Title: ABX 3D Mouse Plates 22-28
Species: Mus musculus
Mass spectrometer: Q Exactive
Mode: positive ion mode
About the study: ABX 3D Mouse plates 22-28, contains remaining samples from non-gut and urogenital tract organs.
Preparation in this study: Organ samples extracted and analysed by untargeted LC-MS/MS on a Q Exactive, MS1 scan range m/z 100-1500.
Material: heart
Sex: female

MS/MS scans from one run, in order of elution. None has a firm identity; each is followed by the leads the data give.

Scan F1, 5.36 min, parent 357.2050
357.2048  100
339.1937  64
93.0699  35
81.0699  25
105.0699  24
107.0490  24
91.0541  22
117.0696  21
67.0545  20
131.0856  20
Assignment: The ion is C22H29O4+.
Peaks: 357.2048: C22H29O4+ precursor; 131.0856: C10H11+; 117.0696: C9H9+; 107.0490: C7H7O+; 105.0699: C8H9+; 93.0699: C7H9+; 91.0541: C7H7+; 81.0699: C6H9+; 67.0545: C5H7+

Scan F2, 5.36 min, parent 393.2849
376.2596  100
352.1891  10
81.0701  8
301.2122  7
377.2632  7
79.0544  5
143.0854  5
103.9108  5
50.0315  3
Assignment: Tentatively CC(C)(C)C(=O)Nc1cc(NC(=O)C(C)(C)C)cc(NC(=O)C(C)(C)C)c1 (C21H33N3O3, [M+NH4]+). A better scan would help confirm this.
Candidates for C21H33N3O3 [M+NH4]+, with the chance of each: CC(C)(C)C(=O)Nc1cc(NC(=O)C(C)(C)C)cc(NC(=O)C(C)(C)C)c1: 0.61; N-[3,5-bis(2-methylbutanoylamino)phenyl]-2-methylbutanamide, CCC(C)C(=O)Nc1cc(NC(=O)C(C)CC)cc(NC(=O)C(C)CC)c1: 0.04; other: 0.35
Peaks: 376.2596: C21H34N3O3+; 143.0854: C11H11+; 81.0701: C6H9+; 79.0544: C6H7+

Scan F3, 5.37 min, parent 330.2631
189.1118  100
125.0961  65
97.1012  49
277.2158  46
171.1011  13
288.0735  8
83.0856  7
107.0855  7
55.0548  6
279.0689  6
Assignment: Ion C18H36NO4+, likely [M+NH4]+ of C18H32O4; structure open. Likely class: Fatty Acyls.
Candidates for C18H32O4 [M+NH4]+, with the chance of each: 9-[(Z)-non-2-enoxy]-9-oxononanoic acid, CCCCCCC=CCOC(=O)CCCCCCCC(=O)O: 0.49; other: 0.51
Peaks: 277.2158: C18H29O2+; 189.1118: C9H17O4+; 171.1011: C9H15O3+; 125.0961: C8H13O+; 107.0855: C8H11+; 97.1012: C7H13+; 83.0856: C6H11+; 55.0548: C4H7+

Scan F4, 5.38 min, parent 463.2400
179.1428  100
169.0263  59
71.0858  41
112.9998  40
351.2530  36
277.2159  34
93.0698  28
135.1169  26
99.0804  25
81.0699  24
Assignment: By mass alone: 135.1169 C10H15+, 99.0804 C6H11O+, 93.0698 C7H9+, 81.0699 C6H9+, 71.0858 C5H11+. Formula: undetermined. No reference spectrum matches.

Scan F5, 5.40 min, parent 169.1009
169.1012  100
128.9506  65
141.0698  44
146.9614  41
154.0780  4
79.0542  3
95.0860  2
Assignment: The ion is C13H13+. Possibly formed in the source.

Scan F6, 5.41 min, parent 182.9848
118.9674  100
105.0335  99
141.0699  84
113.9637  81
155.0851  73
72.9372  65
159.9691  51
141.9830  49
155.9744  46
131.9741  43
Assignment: Reads as inorganic or metal-containing ion.

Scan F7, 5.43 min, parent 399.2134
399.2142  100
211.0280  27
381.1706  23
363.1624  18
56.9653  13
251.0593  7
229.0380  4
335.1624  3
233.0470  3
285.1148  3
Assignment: Ion formula probably C22H32NaO5+. A better scan would help confirm this.

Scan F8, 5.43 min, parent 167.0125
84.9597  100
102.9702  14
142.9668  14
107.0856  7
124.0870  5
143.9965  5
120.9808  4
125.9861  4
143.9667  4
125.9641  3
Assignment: Probably not a sample metabolite as such: calcium adduct ion, CaC5H7N2O2+.

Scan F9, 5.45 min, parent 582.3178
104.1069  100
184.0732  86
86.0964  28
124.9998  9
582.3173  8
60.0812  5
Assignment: Ion formula probably C30H49NO8P+. Likely class: Glycerophospholipids.
Peaks: 582.3173: C30H49NO8P+ precursor; 184.0732: C5H15NO4P+; 124.9998: C2H6O4P+; 104.1069: C5H14NO+; 86.0964: C5H12N+; 60.0812: C3H10N+

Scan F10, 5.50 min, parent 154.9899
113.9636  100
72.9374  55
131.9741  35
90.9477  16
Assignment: Reads as inorganic or metal-containing ion.

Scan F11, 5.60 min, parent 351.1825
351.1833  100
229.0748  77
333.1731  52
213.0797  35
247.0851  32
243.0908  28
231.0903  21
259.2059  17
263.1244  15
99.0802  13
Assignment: Ion formula probably C19H28ClN2O2+.
Peaks: 351.1833: C19H28ClN2O2+ precursor; 333.1731: C19H26ClN2O+; 259.2059: C18H27O+; 213.0797: C10H14ClN2O+; 99.0802: C6H11O+

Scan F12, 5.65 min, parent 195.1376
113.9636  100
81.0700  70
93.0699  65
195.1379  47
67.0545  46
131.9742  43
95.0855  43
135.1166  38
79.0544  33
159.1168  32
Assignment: The ion is C12H19O2+.
Peaks: 195.1379: C12H19O2+ precursor; 159.1168: C12H15+; 135.1166: C10H15+; 95.0855: C7H11+; 93.0699: C7H9+; 81.0700: C6H9+; 79.0544: C6H7+; 67.0545: C5H7+

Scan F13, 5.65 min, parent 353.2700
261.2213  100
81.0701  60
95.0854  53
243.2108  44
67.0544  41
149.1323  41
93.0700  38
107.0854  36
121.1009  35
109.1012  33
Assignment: Tentatively the lipid MG 18:3 (C21H36O4, [M+H]+).
Peaks: 261.2213: C18H29O+; 243.2108: C18H27+; 149.1323: C11H17+; 121.1009: C9H13+; 109.1012: C8H13+; 107.0854: C8H11+; 95.0854: C7H11+; 93.0700: C7H9+; 81.0701: C6H9+; 67.0544: C5H7+

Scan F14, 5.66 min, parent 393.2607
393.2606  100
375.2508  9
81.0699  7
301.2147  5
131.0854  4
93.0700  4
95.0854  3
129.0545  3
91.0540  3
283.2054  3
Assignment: Mass differences fit H2O to 375.2508. By mass alone: 131.0854 C10H11+, 129.0545 C6H9O3+, 95.0854 C7H11+, 93.0700 C7H9+, 91.0540 C7H7+, 81.0699 C6H9+. Commonly read as 91.0540 (benzyl or tropylium), though other structures fit. Ranked ion formulas (unconfirmed): C21H38NaO5+, score 0.43. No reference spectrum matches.

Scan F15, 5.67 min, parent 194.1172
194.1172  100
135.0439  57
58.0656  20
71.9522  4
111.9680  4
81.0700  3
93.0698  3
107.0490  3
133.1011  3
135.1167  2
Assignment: Tentatively (4-carboxyphenyl)methyl-trimethylazanium, C[N+](C)(C)Cc1ccc(C(=O)O)cc1 (C11H16NO2, [M]+).
Candidates for C11H16NO2 [M]+, with the chance of each: (4-carboxyphenyl)methyl-trimethylazanium, C[N+](C)(C)Cc1ccc(C(=O)O)cc1: 0.56; (3-carboxyphenyl)methyl-trimethylazanium, C[N+](C)(C)Cc1cccc(C(=O)O)c1: 0.06; other: 0.38
Peaks: 194.1172: C11H16NO2+ precursor; 135.0439: C8H7O2+; 133.1011: C10H13+; 107.0490: C7H7O+; 93.0698: C7H9+; 81.0700: C6H9+; 58.0656: C3H8N+

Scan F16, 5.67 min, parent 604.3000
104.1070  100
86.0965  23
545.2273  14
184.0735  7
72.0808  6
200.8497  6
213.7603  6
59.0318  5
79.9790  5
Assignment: Ion formula probably C30H48NNaO8P+. Another ion of the same compound would help confirm this.
Peaks: 545.2273: C27H39NaO8P+; 104.1070: C5H14NO+; 86.0965: C5H12N+; 72.0808: C4H10N+

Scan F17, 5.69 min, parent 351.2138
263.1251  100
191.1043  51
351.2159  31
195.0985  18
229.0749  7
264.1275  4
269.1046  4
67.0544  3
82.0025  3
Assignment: Ion formula probably C18H32NaO5+. Another ion of the same compound would help confirm this.
Peaks: 351.2159: C18H32NaO5+ precursor; 263.1251: C13H20NaO4+; 195.0985: C9H16NaO3+; 191.1043: C10H16NaO2+

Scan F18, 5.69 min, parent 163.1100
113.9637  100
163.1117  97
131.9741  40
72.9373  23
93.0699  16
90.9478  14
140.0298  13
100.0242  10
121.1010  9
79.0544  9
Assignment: Ion formula probably C11H15O+. Much of the strong signal is not assigned to this ion.

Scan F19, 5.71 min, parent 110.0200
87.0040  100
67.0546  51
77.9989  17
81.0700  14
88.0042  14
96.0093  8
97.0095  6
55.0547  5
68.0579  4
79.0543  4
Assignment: Probably not a sample metabolite as such: magnesium adduct ion, MgC2H4N3O+. A better scan would help confirm this.

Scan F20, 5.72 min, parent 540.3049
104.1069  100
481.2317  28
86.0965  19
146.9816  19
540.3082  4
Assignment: Ion C26H48NNaO7P+, likely [M+Na]+ of C26H48NO7P; structure open. Likely class: Glycerophospholipids.
Peaks: 540.3082: C26H48NNaO7P+ precursor; 481.2317: C23H39NaO7P+; 146.9816: C2H5NaO4P+; 104.1069: C5H14NO+; 86.0965: C5H12N+

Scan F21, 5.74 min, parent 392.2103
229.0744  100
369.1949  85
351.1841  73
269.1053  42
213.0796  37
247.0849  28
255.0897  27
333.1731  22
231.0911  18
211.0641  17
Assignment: Probably not a sample metabolite as such: iron adduct ion, FeC18H37N2O2Na+.

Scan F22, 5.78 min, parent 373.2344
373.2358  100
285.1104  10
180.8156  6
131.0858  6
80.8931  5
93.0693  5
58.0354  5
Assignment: Ion formula probably C21H34NaO4+. A better scan would help confirm this.

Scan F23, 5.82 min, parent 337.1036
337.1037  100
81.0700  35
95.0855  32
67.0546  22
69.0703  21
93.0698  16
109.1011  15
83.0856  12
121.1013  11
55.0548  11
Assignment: Ion C18H18NaO5+, likely [M+Na]+ of C18H18O5; structure open.
Peaks: 337.1037: C18H18NaO5+ precursor; 121.1013: C9H13+; 109.1011: C8H13+; 95.0855: C7H11+; 93.0698: C7H9+; 83.0856: C6H11+; 81.0700: C6H9+; 69.0703: C5H9+; 67.0546: C5H7+; 55.0548: C4H7+

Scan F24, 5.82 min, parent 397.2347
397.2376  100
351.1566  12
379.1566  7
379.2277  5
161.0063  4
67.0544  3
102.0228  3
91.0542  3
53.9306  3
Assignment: By mass alone: 91.0542 C7H7+, 67.0544 C5H7+. Commonly read as 91.0542 (benzyl or tropylium), though other structures fit. Formula: undetermined. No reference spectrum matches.

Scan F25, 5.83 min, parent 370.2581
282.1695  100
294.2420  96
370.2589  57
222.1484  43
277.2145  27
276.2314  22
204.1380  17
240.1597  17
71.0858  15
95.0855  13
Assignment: Ranked ion formulas (unconfirmed): C20H36NO5+, score 0.82. Assuming C20H36NO5+: assigned ions: 294.2420 C18H32NO2+, 282.1695 C15H24NO4+, 276.2314 C18H30NO+, 240.1597 C13H22NO3+, 222.1484 C13H20NO2+, 95.0855 C7H11+, 71.0858 C5H11+. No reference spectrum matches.

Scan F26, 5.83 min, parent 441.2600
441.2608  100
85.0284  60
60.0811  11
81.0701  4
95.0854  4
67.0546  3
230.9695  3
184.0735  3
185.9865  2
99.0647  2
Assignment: Ion formula probably C25H38NaO5+. A better scan would help confirm this.
Peaks: 441.2608: C25H38NaO5+ precursor; 95.0854: C7H11+; 85.0284: C4H5O2+; 81.0701: C6H9+; 67.0546: C5H7+

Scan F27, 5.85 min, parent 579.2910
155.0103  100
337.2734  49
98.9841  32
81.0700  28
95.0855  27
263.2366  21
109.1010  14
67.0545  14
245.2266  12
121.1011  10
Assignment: Ion formula probably C27H48O11P+. Likely class: Glycerophospholipids.
Peaks: 337.2734: C21H37O3+; 263.2366: C18H31O+; 245.2266: C18H29+; 155.0103: C3H8O5P+; 121.1011: C9H13+; 109.1010: C8H13+; 98.9841: H4O4P+; 95.0855: C7H11+; 81.0700: C6H9+; 67.0545: C5H7+

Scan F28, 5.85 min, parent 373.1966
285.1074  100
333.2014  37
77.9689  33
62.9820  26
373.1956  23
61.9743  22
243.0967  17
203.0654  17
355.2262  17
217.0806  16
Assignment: Ion formula probably C20H30NaO5+. A better scan would help confirm this.

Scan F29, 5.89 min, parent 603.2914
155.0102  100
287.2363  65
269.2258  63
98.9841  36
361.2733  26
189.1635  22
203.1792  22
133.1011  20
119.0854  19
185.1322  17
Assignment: Ion formula probably C29H48O11P+.
Peaks: 361.2733: C23H37O3+; 287.2363: C20H31O+; 269.2258: C20H29+; 203.1792: C15H23+; 189.1635: C14H21+; 185.1322: C14H17+; 155.0102: C3H8O5P+; 133.1011: C10H13+; 119.0854: C9H11+; 98.9841: H4O4P+

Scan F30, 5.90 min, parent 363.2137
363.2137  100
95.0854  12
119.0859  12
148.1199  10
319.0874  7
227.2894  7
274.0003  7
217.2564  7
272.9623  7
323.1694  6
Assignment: The ion is C19H32NaO5+. A better scan would help confirm this.
